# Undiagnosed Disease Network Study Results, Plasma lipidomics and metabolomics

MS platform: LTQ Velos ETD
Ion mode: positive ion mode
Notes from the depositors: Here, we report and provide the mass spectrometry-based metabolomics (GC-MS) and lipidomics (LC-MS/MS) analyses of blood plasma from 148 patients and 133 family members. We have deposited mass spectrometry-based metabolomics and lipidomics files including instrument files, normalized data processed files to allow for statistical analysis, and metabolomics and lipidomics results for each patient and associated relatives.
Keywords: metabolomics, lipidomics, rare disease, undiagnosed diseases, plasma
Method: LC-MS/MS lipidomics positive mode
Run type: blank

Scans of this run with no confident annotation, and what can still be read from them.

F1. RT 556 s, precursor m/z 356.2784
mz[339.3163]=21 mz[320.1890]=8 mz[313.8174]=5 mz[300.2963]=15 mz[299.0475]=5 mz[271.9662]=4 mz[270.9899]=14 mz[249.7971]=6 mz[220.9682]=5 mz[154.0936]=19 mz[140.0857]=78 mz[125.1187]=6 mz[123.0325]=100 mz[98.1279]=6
Ion formula probably C20H38NO4+. A better scan would help confirm this.

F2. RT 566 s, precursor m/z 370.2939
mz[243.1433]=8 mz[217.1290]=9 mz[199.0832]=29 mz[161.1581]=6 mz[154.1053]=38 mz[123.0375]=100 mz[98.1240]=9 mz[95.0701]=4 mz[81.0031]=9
Ion formula probably C21H40NO4+. A better scan would help confirm this.

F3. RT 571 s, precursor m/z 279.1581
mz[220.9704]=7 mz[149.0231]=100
Ion C16H23O4+, likely [M+H]+ of C16H22O4; structure open. Likely class: Benzene and substituted derivatives. Confidence 0.96.
Structure candidates for C16H22O4 [M+H]+, most likely first: Dibutyl phthalate, CCCCOC(=O)c1ccccc1C(=O)OCCCC 30% | Diisobutyl phthalate, CC(C)COC(=O)c1ccccc1C(=O)OCC(C)C 11% | MEHP, CCCCC(CC)COC(=O)c1ccccc1C(=O)O 8% | Octyl hydrogen phthalate, CCCCCCCCOC(=O)c1ccccc1C(=O)O 5% | something else 46%
Assigned peaks: 149.0231 C8H5O3+

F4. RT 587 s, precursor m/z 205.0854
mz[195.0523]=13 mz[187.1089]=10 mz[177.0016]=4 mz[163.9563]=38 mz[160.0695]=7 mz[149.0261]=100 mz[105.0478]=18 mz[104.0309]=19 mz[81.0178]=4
Ion formula probably C12H13O3+. Some main peaks are unassigned, so the spectrum may be mixed.

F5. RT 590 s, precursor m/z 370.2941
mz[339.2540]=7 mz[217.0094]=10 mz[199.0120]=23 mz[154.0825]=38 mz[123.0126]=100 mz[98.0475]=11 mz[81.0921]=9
Ion formula probably C21H40NO4+. A better scan would help confirm this. Some main peaks are unassigned, so the spectrum may be mixed.

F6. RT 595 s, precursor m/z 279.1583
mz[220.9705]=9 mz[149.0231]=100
Ion C16H23O4+, likely [M+H]+ of C16H22O4; structure open. Likely class: Benzene and substituted derivatives. Confidence 0.96.
Structure candidates for C16H22O4 [M+H]+, most likely first: Dibutyl phthalate, CCCCOC(=O)c1ccccc1C(=O)OCCCC 30% | Diisobutyl phthalate, CC(C)COC(=O)c1ccccc1C(=O)OCC(C)C 11% | MEHP, CCCCC(CC)COC(=O)c1ccccc1C(=O)O 8% | Octyl hydrogen phthalate, CCCCCCCCOC(=O)c1ccccc1C(=O)O 5% | something else 46%
Assigned peaks: 149.0231 C8H5O3+

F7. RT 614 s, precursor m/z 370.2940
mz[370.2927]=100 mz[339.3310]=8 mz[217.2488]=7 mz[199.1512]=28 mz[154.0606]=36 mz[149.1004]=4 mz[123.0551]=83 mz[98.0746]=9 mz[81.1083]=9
Ion formula probably C21H40NO4+. A better scan would help confirm this. Some main peaks are unassigned, so the spectrum may be mixed.

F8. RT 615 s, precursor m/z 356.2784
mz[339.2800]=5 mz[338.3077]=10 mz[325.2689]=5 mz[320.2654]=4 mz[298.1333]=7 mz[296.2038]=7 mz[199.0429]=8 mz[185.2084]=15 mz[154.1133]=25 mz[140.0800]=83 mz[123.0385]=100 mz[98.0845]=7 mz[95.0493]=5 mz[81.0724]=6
Ion formula probably C20H38NO4+. Some main peaks are unassigned, so the spectrum may be mixed.

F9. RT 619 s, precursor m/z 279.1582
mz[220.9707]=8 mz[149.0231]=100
Ion C16H23O4+, likely [M+H]+ of C16H22O4; structure open. Likely class: Benzene and substituted derivatives. Confidence 0.96.
Structure candidates for C16H22O4 [M+H]+, most likely first: Dibutyl phthalate, CCCCOC(=O)c1ccccc1C(=O)OCCCC 30% | Diisobutyl phthalate, CC(C)COC(=O)c1ccccc1C(=O)OCC(C)C 11% | MEHP, CCCCC(CC)COC(=O)c1ccccc1C(=O)O 8% | Octyl hydrogen phthalate, CCCCCCCCOC(=O)c1ccccc1C(=O)O 5% | something else 46%
Assigned peaks: 149.0231 C8H5O3+

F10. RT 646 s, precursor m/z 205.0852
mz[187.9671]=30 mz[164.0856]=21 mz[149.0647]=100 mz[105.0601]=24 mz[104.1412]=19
Ion formula probably C12H13O3+. A better scan would help confirm this. Some main peaks are unassigned, so the spectrum may be mixed.

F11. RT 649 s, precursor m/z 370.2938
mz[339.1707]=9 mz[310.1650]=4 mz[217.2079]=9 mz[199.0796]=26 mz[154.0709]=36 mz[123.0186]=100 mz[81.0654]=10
Ion formula probably C21H40NO4+. A better scan would help confirm this. Some main peaks are unassigned, so the spectrum may be mixed.

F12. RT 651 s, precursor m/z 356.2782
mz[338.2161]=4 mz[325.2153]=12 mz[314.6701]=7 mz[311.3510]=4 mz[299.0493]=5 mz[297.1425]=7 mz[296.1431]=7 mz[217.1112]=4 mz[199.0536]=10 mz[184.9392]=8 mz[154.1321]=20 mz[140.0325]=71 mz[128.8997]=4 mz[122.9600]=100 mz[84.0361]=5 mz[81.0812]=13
Ion formula probably C20H38NO4+. A better scan would help confirm this. Some main peaks are unassigned, so the spectrum may be mixed.

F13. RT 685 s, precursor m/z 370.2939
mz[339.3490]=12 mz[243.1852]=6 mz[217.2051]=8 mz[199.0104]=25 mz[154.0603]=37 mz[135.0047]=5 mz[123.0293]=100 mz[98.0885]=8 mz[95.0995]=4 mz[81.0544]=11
Ion formula probably C21H40NO4+. A better scan would help confirm this. Some main peaks are unassigned, so the spectrum may be mixed.

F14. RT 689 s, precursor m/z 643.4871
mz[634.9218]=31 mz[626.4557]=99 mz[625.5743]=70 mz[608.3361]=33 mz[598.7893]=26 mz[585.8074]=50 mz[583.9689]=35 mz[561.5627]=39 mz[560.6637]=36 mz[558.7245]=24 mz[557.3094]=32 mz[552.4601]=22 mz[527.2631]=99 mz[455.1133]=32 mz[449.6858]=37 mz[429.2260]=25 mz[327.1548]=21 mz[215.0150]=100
Ion formula probably C35H67N2O8+. Another ion of the same compound would help confirm this.

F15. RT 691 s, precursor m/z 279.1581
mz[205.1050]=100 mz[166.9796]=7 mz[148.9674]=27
Ion formula C16H23O4+; adduct and structure open. A better scan would help confirm this. Some main peaks are unassigned, so the spectrum may be mixed.

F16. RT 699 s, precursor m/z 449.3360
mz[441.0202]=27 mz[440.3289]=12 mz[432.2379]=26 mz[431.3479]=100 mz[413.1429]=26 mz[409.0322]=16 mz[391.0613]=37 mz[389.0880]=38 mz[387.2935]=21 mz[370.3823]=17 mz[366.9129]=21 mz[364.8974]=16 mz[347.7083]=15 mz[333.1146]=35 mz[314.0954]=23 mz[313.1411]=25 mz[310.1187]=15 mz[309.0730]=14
Ion formula probably C26H45N2O4+. A better scan would help confirm this. Some main peaks are unassigned, so the spectrum may be mixed.

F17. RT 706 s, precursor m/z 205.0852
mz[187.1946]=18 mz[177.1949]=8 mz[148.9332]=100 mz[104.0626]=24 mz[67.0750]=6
Ion formula probably C12H13O3+. A better scan would help confirm this. Some main peaks are unassigned, so the spectrum may be mixed.

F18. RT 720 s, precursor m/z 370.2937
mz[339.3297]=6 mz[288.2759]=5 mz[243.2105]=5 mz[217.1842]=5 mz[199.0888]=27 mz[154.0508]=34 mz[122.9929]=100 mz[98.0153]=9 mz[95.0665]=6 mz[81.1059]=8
Ion formula probably C21H40NO4+. A better scan would help confirm this.

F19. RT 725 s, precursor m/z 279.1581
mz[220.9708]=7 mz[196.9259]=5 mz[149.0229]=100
Ion C16H23O4+, likely [M+H]+ of C16H22O4; structure open. Likely class: Benzene and substituted derivatives. Confidence 0.96.
Structure candidates for C16H22O4 [M+H]+, most likely first: Dibutyl phthalate, CCCCOC(=O)c1ccccc1C(=O)OCCCC 30% | Diisobutyl phthalate, CC(C)COC(=O)c1ccccc1C(=O)OCC(C)C 11% | MEHP, CCCCC(CC)COC(=O)c1ccccc1C(=O)O 8% | Octyl hydrogen phthalate, CCCCCCCCOC(=O)c1ccccc1C(=O)O 5% | something else 46%
Assigned peaks: 149.0229 C8H5O3+

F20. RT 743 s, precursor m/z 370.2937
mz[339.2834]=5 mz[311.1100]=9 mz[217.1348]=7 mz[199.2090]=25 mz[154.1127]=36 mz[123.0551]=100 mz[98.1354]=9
Ion formula probably C21H40NO4+. A better scan would help confirm this. Some main peaks are unassigned, so the spectrum may be mixed.

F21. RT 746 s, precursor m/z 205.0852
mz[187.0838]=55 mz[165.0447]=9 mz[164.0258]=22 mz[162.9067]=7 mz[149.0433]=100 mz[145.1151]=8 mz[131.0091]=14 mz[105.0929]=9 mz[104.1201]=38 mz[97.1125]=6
Ion formula probably C12H13O3+. A better scan would help confirm this. Some main peaks are unassigned, so the spectrum may be mixed.

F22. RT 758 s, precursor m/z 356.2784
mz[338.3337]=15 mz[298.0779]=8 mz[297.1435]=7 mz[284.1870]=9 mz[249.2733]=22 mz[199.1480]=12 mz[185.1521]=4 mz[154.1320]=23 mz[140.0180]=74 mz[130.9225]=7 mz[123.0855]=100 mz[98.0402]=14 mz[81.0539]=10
Ion formula probably C20H38NO4+. Some main peaks are unassigned, so the spectrum may be mixed.

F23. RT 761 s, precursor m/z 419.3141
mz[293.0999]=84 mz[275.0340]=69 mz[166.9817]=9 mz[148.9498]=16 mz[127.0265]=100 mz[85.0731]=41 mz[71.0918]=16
Ion formula C26H43O4+; adduct and structure open. A better scan would help confirm this. Some main peaks are unassigned, so the spectrum may be mixed.

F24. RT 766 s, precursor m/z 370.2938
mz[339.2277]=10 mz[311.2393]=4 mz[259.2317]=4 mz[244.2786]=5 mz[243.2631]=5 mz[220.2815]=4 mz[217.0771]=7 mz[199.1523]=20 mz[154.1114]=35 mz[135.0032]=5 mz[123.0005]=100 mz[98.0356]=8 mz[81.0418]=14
Ion formula probably C21H40NO4+. A better scan would help confirm this. Some main peaks are unassigned, so the spectrum may be mixed.

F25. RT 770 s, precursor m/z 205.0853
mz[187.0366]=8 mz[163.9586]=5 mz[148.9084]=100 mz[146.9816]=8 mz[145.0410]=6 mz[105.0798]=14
Ion formula probably C12H13O3+. A better scan would help confirm this. Some main peaks are unassigned, so the spectrum may be mixed.
